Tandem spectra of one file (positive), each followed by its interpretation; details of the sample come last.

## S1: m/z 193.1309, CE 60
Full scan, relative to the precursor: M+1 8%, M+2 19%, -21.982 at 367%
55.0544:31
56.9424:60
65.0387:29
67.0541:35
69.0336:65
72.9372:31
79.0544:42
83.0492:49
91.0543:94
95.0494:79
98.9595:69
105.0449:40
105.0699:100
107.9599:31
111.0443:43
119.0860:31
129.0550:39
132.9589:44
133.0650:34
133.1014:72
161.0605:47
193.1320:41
The ion is C9H18N2NaO+. Another ion of the same compound would help confirm this. Elutes at 362 s.

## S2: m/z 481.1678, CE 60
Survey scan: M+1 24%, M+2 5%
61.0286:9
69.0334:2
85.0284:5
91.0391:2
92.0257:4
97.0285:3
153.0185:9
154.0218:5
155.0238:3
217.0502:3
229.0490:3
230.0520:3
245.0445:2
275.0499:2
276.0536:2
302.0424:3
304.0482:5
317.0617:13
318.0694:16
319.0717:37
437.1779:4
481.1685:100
Precursor loses CO2 to 437.1779. By mass alone: 97.0285 C5H5O2+, 91.0391 C3H7O3+, 85.0284 C4H5O2+, 69.0334 C4H5O+, 61.0286 C2H5O2+. Elutes at 363 s.

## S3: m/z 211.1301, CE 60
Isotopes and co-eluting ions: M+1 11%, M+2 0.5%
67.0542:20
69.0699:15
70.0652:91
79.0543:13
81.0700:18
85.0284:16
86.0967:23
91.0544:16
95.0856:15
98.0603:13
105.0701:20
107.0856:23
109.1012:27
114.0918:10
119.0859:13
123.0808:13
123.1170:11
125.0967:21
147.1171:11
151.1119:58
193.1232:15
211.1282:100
By mass alone: 69.0699 C5H9+. Elutes at 366 s.

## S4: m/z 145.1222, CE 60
55.0544:6 [C4H7+ loss of C4H10O2]
57.0337:5 [C3H5O+ loss of C5H12O]
59.0493:5 [C3H7O+ loss of C5H10O]
65.0386:5 [C5H5+ loss of C3H12O2]
67.0543:100 [C5H7+ loss of C3H10O2]
69.0335:13 [C4H5O+ loss of C4H12O]
71.0492:36 [C4H7O+ loss of C4H10O]
79.0543:6 [C6H7+ loss of C2H10O2]
81.0699:16 [C6H9+ loss of C2H8O2]
83.0856:5 [C6H11+ loss of C2H6O2]
85.0285:14
99.0441:14
109.1013:33 [C8H13+ loss of 2 H2O]
127.0390:5
C8H17O2+; most likely C8H16O2 as [M+H]+. No structure assigned. The spectrum may be mixed. Elutes at 366 s.

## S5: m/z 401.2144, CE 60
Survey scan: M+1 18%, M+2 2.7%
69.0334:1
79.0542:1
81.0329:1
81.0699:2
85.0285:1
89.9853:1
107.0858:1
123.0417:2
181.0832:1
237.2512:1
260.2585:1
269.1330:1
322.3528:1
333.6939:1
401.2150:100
Candidate ion formulas, none certain: C18H34NaO8+ (score 0.58, explains 58%). The first would be C18H34O8 as [M+Na]+. If C18H34NaO8+: main product ions: 181.0832 C8H14NaO3+, 123.0417 C5H8NaO2+, 107.0858 C8H11+, 85.0285 C4H5O2+, 81.0699 C6H9+, 81.0329 C5H5O+, 79.0542 C6H7+, 69.0334 C4H5O+. Elutes at 369 s.

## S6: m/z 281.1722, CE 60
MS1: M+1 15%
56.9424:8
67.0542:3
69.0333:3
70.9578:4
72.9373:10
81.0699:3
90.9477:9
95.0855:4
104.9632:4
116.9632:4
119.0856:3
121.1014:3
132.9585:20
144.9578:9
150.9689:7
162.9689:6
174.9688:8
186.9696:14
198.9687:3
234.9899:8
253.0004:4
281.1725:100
C14H26NaO4+; most likely C14H26O4 as [M+Na]+. No structure assigned. Elutes at 384 s.

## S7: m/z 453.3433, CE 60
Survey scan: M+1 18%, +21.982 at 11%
69.0699:20 [C5H9+]
79.0543:13 [C6H7+]
96.0808:23 [C6H10N+]
113.1074:4 [C6H13N2+]
114.0915:100 [C6H12NO+]
228.1597:7 [C12H22NO3+]
435.3342:6 [C24H43N4O3+ loss of H2O]
[M+H]+ of C24H44N4O4; a weak lead is O=C1CCCCCNC(=O)CCCCCNC(=O)CCCCCNC(=O)CCCCCN1 or something close to it. Class: Lactams. Elutes at 389 s.
Structure candidates for C24H44N4O4 [M+H]+, most likely first: O=C1CCCCCNC(=O)CCCCCNC(=O)CCCCCNC(=O)CCCCCN1: 44%; none of these: 56%

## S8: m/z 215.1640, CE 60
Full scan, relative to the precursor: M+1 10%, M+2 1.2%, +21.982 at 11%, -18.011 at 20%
55.0545:32 [C4H7+]
67.0543:60 [C5H7+]
69.0699:30 [C5H9+]
71.0491:12 [C4H7O+]
79.0543:35 [C6H7+]
81.0699:82 [C6H9+]
83.0856:17 [C6H11+]
85.0649:12 [C5H9O+]
91.0543:37 [C7H7+]
93.0700:33 [C7H9+]
95.0494:16 [C6H7O+]
95.0856:100 [C7H11+]
97.0649:23 [C6H9O+]
105.0448:14
105.0701:31 [C8H9+]
119.0858:32 [C9H11+ loss of C3H12O3]
123.0804:34
133.1014:20 [C10H13+ loss of C2H10O3]
135.1168:14 [C10H15+ loss of C2H8O3]
137.1326:12 [C10H17+ loss of C2H6O3]
161.1328:53 [C12H17+ loss of 3 H2O]
179.1433:20 [C12H19O+ loss of 2 H2O]
Tentative composition C12H23O3+. The call may need more than this one scan. Elutes at 390 s.

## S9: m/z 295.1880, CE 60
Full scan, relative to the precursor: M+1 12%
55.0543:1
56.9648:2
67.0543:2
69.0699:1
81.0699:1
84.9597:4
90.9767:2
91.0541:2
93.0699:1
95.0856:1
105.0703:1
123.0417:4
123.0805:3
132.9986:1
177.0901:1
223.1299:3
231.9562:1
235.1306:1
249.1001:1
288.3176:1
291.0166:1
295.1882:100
By mass alone: 95.0856 C7H11+, 93.0699 C7H9+, 91.0541 C7H7+, 81.0699 C6H9+, 69.0699 C5H9+, 67.0543 C5H7+, 55.0543 C4H7+. Elutes at 401 s.

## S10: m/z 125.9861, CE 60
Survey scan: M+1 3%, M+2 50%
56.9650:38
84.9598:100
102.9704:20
Reads as calcium adduct ion (CaC3H4NO2+). Elutes at 403 s.

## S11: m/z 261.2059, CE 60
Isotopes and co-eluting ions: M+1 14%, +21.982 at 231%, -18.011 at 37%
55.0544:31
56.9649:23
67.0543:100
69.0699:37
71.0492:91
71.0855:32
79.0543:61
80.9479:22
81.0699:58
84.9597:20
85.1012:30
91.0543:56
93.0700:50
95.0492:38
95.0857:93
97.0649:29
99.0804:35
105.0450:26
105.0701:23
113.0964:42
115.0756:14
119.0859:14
By mass alone: 115.0756 C6H11O2+, 113.0964 C7H13O+, 105.0450 C6H5N2+, 99.0804 C6H11O+, 85.1012 C6H13+, 71.0855 C5H11+, 71.0492 C4H7O+, 69.0699 C5H9+, 55.0544 C4H7+. Elutes at 424 s.

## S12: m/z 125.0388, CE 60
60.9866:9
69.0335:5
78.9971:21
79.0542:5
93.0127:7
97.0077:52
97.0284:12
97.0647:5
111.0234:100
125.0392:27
Reads as aluminium adduct ion (AlC2H10O4+). Elutes at 461 s.

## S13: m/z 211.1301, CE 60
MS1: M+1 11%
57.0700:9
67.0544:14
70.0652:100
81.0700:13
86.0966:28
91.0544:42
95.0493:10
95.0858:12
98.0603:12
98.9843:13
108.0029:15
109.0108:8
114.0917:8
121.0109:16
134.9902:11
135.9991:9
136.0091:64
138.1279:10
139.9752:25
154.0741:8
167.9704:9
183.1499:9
By mass alone: 138.1279 C9H16N+, 86.0966 C5H12N+, 57.0700 C4H9+. Elutes at 476 s.

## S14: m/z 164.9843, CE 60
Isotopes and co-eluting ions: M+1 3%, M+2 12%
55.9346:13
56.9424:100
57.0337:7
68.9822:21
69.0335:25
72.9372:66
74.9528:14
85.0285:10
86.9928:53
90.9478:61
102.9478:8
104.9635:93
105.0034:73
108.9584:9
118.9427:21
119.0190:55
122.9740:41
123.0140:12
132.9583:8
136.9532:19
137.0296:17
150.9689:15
Likely inorganic or metal-containing ion. Elutes at 479 s.

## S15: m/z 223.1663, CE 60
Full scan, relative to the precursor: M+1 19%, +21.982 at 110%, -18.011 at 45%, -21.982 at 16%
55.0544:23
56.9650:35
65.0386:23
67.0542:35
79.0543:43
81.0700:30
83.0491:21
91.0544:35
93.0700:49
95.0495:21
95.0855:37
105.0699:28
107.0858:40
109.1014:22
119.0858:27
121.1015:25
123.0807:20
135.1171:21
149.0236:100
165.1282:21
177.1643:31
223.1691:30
By mass alone: 55.0544 C4H7+. Elutes at 488 s.

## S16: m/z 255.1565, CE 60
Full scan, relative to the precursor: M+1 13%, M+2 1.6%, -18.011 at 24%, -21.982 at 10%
55.0543:8 [C4H7+]
57.0701:5 [C4H9+]
67.0542:10 [C5H7+]
69.0698:8 [C5H9+]
79.0542:8 [C6H7+]
81.0699:7 [C6H9+]
83.0855:7 [C6H11+]
91.0543:6 [C7H7+]
93.0699:5 [C7H9+]
95.0859:7 [C7H11+]
97.0648:6 [C6H9O+]
98.9842:6
105.0703:5 [C8H9+]
107.0855:6 [C8H11+]
109.1012:4 [C8H13+]
121.1016:6 [C9H13+]
123.0808:5 [C8H11O+]
135.1169:6 [C10H15+]
137.0962:4 [C9H13O+]
149.1330:4 [C11H17+]
225.0428:6
255.1572:100 [precursor]
C12H24NaO4+; most likely C12H24O4 as [M+Na]+. No structure assigned. Elutes at 495 s.

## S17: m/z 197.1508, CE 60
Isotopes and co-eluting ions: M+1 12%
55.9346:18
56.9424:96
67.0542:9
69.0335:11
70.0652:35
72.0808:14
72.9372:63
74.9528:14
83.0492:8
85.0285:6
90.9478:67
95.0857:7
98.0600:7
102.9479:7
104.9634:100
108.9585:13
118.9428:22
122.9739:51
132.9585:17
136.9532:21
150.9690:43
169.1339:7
By mass alone: 169.1339 C9H17N2O+. Elutes at 497 s.

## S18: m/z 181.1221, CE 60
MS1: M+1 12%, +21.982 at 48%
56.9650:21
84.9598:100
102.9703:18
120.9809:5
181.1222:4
Tentative composition C11H17O2+. The call may need more than this one scan. Some main peaks are unassigned, so the spectrum may be mixed. Elutes at 514 s.

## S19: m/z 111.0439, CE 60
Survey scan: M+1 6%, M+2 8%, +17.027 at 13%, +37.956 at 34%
53.0388:4 [C4H5+ loss of C2H2O2]
55.0180:7 [C3H3O+ loss of C3H4O]
55.0545:42 [C4H7+ loss of C2O2]
65.0386:8 [C5H5+ loss of CH2O2]
67.0542:3 [C5H7+ loss of CO2]
68.0257:16
69.0335:10 [C4H5O+ loss of C2H2O]
69.0699:56
70.0288:3
78.9945:11
81.0336:5 [C5H5O+ loss of CH2O]
83.0492:37 [C5H7O+ loss of CO]
83.0853:2
91.0543:2
93.0699:4
94.0285:4
95.0128:21 [C5H3O2+ loss of CH4]
95.0492:3
96.0206:13 [C5H4O2+•]
111.0442:100 [precursor]
The ion is C6H7O2+. Elutes at 518 s.

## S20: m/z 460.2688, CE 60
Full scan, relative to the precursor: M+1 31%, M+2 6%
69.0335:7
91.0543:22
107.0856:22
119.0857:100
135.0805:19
Candidate ion formulas, none certain: C26H38NO6+ (score 0.90, explains 97%). If C26H38NO6+: peaks explained: 135.0805 C9H11O+, 119.0857 C9H11+, 107.0856 C8H11+, 91.0543 C7H7+, 69.0335 C4H5O+. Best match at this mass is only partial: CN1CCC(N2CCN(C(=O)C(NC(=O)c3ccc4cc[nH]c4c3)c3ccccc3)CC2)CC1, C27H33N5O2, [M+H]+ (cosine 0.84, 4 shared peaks). Elutes at 527 s.

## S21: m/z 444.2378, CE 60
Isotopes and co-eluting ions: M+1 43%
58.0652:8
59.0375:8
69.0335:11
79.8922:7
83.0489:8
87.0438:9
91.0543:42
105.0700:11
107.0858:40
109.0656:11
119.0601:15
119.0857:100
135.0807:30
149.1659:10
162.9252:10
Candidate ion formulas, none certain: C25H34NO6+ (score 0.82, explains 70%). If C25H34NO6+: peaks explained: 135.0807 C9H11O+, 119.0857 C9H11+, 109.0656 C7H9O+, 107.0858 C8H11+, 105.0700 C8H9+, 91.0543 C7H7+, 87.0438 C4H7O2+, 83.0489 C5H7O+, 69.0335 C4H5O+, 58.0652 C3H8N+. Elutes at 529 s.

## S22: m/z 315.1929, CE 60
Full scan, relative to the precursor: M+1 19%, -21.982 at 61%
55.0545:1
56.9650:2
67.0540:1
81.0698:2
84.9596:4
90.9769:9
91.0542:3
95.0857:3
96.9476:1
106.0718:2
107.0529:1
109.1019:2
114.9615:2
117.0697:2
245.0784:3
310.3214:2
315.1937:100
The ion is C18H28NaO3+. Another ion of the same compound would help confirm this. Elutes at 585 s.

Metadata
Source: Cormus domestica
MS platform: Thermo Q Exactive Orbitrap
Time: T2 (ripening stage 2)
Method: positive mode, data-dependent top5 MS2
Extract: ethanol:water 4:1
Material: fruit
Run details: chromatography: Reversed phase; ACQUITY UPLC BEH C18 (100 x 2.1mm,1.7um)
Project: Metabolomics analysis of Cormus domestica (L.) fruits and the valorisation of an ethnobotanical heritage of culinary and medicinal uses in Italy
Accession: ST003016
